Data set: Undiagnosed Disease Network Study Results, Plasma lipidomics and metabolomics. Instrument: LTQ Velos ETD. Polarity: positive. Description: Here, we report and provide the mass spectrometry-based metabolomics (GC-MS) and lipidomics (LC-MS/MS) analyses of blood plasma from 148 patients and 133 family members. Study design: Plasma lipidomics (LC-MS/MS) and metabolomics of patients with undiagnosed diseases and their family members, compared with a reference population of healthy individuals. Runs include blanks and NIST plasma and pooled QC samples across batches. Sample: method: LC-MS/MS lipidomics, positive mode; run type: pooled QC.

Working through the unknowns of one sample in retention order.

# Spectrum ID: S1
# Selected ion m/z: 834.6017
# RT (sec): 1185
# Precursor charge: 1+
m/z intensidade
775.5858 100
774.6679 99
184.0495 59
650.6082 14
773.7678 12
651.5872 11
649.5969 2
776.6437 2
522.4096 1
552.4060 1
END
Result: Tentative composition C48H85NO8P+. This scan alone may not settle the call.
Peak assignments: 775.5858 = C46H82NO6P+•; 651.5872 = C41H80O3P+ (C7H5NO5 lost); 650.6082 = C41H80NO4+ (C7H5O4P lost)

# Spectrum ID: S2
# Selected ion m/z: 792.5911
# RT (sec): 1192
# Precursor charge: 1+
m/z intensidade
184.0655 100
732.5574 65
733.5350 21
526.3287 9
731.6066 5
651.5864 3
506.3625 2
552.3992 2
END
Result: Tentative composition C46H83NO7P+. Class: Glycerophospholipids.
Peak assignments: 526.3287 = C28H49NO6P+

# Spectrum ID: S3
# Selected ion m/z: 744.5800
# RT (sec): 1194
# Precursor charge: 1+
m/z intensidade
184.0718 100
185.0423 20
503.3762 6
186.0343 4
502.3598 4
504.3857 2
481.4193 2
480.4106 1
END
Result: Tentative composition C42H81NO7P+. What was isolated is the M+2 isotope of that ion.

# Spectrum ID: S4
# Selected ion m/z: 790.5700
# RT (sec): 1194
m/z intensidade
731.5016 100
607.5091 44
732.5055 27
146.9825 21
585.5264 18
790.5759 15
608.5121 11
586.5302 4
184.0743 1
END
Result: Ion C44H82NNaO7P+, likely [M+Na]+ of C44H82NO7P; structure open. Class: Glycerophospholipids.
Peak assignments: 790.5759 = C44H82NNaO7P+ (precursor); 731.5016 = C41H73NaO7P+ (C3H9N lost); 585.5264 = C39H69O3+; 146.9825 = C2H5NaO4P+

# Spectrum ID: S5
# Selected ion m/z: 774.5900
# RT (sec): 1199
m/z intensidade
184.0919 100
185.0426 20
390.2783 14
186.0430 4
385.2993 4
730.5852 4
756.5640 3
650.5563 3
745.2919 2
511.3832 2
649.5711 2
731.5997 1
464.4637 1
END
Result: Tentative composition C46H80NO8+. This scan alone may not settle the call. Some main peaks are unassigned, so the spectrum may be mixed.

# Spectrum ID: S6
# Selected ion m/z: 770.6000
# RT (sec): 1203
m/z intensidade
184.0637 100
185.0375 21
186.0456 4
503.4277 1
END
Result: Tentative composition C44H83NO7P+. What was isolated is the M+2 isotope of that ion.

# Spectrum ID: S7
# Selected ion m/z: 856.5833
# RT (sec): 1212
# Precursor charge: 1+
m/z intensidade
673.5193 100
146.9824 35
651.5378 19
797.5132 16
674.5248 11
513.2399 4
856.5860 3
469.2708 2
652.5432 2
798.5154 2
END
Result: A weak lead: PC 40:6, C48H84NO8P, [M+Na]+.
Peak assignments: 856.5860 = C48H84NNaO8P+ (precursor); 797.5132 = C45H75NaO8P+ (C3H9N lost); 651.5378 = C43H71O4+; 513.2399 = C27H39NaO6P+; 146.9824 = C2H5NaO4P+

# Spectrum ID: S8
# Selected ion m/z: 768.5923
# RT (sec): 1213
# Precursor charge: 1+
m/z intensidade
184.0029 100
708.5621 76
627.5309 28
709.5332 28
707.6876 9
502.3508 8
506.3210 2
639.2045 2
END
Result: Probably PC O-36:4, C44H83NO7P, as [M]+. This scan alone may not settle the call.

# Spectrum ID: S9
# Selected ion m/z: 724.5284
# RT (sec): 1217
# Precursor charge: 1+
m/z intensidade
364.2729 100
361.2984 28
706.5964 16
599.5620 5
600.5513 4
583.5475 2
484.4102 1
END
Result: Tentative composition C41H75NO7P+.
Peak assignments: 361.2984 = C23H39NO2+•

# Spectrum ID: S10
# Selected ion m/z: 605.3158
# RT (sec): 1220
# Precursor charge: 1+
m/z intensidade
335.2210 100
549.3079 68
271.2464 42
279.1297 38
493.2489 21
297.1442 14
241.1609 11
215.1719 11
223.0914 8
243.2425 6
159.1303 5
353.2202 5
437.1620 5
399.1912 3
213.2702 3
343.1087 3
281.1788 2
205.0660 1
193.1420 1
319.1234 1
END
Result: Ion formula C33H51O6P2+; adduct and structure open. This scan alone may not settle the call.

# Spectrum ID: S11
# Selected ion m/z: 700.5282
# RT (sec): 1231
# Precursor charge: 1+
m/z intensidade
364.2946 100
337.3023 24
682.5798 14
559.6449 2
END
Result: Ion formula C39H75NO7P+; adduct and structure open. This scan alone may not settle the call.

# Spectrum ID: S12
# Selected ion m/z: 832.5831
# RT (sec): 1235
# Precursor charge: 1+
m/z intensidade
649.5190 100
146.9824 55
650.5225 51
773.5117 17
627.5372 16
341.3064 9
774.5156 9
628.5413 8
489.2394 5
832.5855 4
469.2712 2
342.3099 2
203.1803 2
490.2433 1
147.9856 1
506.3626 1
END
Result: Tentative composition C46H84NNaO8P+. Class: Glycerophospholipids.
Peak assignments: 832.5855 = C46H84NNaO8P+ (precursor); 773.5117 = C43H75NaO8P+ (C3H9N lost); 627.5372 = C41H71O4+; 489.2394 = C25H39NaO6P+; 341.3064 = C21H41O3+; 146.9824 = C2H5NaO4P+

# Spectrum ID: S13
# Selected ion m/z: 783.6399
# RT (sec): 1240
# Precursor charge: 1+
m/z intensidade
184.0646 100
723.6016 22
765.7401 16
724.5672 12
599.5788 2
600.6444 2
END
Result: A weak lead: SM 40:3;O2, C45H87N2O6P, [M+H]+. This scan alone may not settle the call.
Peak assignments: 724.5672 = C42H79NO6P+ (C3H9N lost)

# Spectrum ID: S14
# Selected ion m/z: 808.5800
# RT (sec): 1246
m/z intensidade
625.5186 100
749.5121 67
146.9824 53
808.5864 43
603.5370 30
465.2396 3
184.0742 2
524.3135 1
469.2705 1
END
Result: Tentative composition C44H84NNaO8P+. Class: Glycerophospholipids.
Peak assignments: 808.5864 = C44H84NNaO8P+ (precursor); 749.5121 = C41H75NaO8P+ (C3H9N lost); 603.5370 = C39H71O4+; 146.9824 = C2H5NaO4P+

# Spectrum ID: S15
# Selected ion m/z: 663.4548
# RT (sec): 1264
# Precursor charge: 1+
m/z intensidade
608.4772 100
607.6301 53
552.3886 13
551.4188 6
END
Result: Ion formula C42H64O4P+; adduct and structure open. This scan alone may not settle the call.

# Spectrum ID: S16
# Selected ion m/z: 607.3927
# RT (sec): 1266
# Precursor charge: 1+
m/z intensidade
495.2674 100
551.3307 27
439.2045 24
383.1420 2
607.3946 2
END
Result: Ion C38H56O4P+, likely [M+H]+ of C38H55O4P; structure open. Class: Organic phosphoric acids and derivatives.
Candidates for C38H55O4P [M+H]+, with the chance of each: CC(C)(C)c1ccc(OP(=O)(Oc2ccc(C(C)(C)C)cc2C(C)(C)C)Oc2ccc(C(C)(C)C)cc2C(C)(C)C)cc1 (in silico) (16%); (2-tert-butylphenyl) bis(2,4-ditert-butylphenyl) phosphate, CC(C)(C)c1ccc(OP(=O)(Oc2ccccc2C(C)(C)C)Oc2ccc(C(C)(C)C)cc2C(C)(C)C)c(C(C)(C)C)c1 (4%); not listed (80%)
Peak assignments: 607.3946 = C38H56O4P+ (precursor); 551.3307 = C34H48O4P+ (C4H8 lost); 495.2674 = C30H40O4P+ (C8H16 lost); 439.2045 = C26H32O4P+ (C12H24 lost)

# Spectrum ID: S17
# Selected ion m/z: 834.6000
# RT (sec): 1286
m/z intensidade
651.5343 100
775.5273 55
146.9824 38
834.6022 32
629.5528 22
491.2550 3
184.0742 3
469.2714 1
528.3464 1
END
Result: Tentative composition C46H86NNaO8P+. Class: Glycerophospholipids.
Peak assignments: 834.6022 = C46H86NNaO8P+ (precursor); 775.5273 = C43H77NaO8P+ (C3H9N lost); 146.9824 = C2H5NaO4P+

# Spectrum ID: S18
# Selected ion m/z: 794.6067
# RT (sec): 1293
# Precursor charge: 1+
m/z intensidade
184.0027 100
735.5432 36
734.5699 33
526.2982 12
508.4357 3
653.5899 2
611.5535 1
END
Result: Tentative composition C46H85NO7P+. This scan alone may not settle the call.

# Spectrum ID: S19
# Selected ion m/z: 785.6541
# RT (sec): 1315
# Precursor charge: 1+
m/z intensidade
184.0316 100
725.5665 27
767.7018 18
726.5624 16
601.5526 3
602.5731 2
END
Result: Ion C45H90N2O6P+, likely [M+H]+ of C45H89N2O6P; structure open. Class: Sphingolipids. This scan alone may not settle the call.
